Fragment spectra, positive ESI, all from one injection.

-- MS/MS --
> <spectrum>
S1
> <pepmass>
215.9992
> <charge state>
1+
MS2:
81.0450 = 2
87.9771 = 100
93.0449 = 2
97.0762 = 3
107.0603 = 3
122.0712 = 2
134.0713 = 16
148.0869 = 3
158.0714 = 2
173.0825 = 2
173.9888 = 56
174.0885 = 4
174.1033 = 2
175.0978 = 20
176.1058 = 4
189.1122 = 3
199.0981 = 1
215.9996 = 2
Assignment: Losses from the precursor: C2H2O to 173.9888. Elutes at 12.2 min.

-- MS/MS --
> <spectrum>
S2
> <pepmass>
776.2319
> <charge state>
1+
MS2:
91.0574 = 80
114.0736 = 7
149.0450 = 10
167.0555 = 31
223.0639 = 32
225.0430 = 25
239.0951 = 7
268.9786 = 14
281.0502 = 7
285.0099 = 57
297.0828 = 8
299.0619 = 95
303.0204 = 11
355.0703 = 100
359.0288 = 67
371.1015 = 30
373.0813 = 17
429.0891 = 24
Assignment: Reads as siloxane background ion. Elutes at 12.6 min.

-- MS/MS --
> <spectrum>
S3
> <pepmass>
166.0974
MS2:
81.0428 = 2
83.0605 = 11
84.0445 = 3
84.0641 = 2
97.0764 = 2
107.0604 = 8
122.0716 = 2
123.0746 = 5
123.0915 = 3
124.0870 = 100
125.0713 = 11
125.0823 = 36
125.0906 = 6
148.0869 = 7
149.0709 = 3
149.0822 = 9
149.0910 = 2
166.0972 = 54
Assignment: C8H12N3O+; most likely C8H11N3O as [M+H]+. No structure assigned. Elutes at 12.5 min.
Annotated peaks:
  166.0972 precursor
  148.0869 C8H10N3+
  125.0713 C6H9N2O+
  124.0870 C6H10N3+
  107.0604 C6H7N2+
  83.0605 C4H7N2+
Ranked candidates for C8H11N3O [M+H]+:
  0.09 N-(2,5-dimethylpyrimidin-4-yl)acetamide, CC(=O)Nc1nc(C)ncc1C (in silico)
  0.04 CC(=O)Nc1cnc(C)nc1C (in silico)
  0.04 CC(=O)Nc1nc(C)cnc1C (in silico)
  0.83 not listed

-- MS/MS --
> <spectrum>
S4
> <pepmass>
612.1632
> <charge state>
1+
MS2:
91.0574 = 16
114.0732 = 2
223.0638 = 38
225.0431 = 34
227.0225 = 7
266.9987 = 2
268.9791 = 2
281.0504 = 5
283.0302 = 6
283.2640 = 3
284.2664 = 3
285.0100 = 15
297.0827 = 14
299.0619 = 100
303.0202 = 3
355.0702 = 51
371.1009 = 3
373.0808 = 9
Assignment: Reads as siloxane background ion. Elutes at 12.4 min.

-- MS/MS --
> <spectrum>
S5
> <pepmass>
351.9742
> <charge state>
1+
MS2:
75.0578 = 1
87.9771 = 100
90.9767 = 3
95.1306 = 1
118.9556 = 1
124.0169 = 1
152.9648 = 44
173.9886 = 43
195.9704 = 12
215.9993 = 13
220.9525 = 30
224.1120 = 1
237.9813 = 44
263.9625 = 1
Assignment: Reads as inorganic or metal-containing ion. Elutes at 12.2 min.

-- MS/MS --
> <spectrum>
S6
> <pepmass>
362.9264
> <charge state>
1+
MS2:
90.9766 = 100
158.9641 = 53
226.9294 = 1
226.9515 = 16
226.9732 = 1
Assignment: Probably not a sample metabolite as such: salt cluster ion, C5H5O10Na6+. Elutes at 12.7 min.

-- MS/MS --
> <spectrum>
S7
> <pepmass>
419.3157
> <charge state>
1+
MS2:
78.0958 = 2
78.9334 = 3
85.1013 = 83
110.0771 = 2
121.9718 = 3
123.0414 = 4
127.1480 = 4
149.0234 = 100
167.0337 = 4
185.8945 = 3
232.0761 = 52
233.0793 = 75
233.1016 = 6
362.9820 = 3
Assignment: Tentatively Diisononyl phthalate, CC(C)CCCCCCOC(=O)c1ccccc1C(=O)OCCCCCCC(C)C or a related isomer (C26H42O4, [M+H]+). Elutes at 12.2 min.
Annotated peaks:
  149.0234 C8H5O3+
  127.1480 C9H19+
  85.1013 C6H13+
Ranked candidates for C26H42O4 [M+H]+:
  0.29 Diisononyl phthalate, CC(C)CCCCCCOC(=O)c1ccccc1C(=O)OCCCCCCC(C)C
  0.10 Octyl decyl phthalate, CCCCCCCCCCOC(=O)c1ccccc1C(=O)OCCCCCCCC
  0.05 Dinonyl phthalate, CCCCCCCCCOC(=O)c1ccccc1C(=O)OCCCCCCCCC
  0.04 1-O-dodecyl 2-O-(2-ethylbutyl) benzene-1,2-dicarboxylate, CCCCCCCCCCCCOC(=O)c1ccccc1C(=O)OCC(CC)CC
  0.03 bis(2-ethylheptyl) benzene-1,2-dicarboxylate, CCCCCC(CC)COC(=O)c1ccccc1C(=O)OCC(CC)CCCCC
  0.49 not listed

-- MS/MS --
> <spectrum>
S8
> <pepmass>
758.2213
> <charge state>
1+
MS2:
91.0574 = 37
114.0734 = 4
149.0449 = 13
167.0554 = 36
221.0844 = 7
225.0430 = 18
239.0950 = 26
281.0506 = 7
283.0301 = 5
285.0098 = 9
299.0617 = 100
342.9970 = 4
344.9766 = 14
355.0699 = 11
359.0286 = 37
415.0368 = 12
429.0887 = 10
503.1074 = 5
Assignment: Reads as siloxane background ion. Elutes at 12.3 min.

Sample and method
Source given for the study: environmental samples
Acquired on: Q Exactive
Study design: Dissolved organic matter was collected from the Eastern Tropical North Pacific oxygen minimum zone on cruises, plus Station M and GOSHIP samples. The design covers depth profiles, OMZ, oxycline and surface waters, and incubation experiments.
This injection: material: dissolved organic matter from seawater (PPL extract); setting: oxycline; method: C18 reverse phase, Q Exactive, positive ESI; extract: solid phase extraction (PPL), methanol
Study: Lab ETNP 2017 and 2018
Tags: DOM, marine metabolomes
Accession: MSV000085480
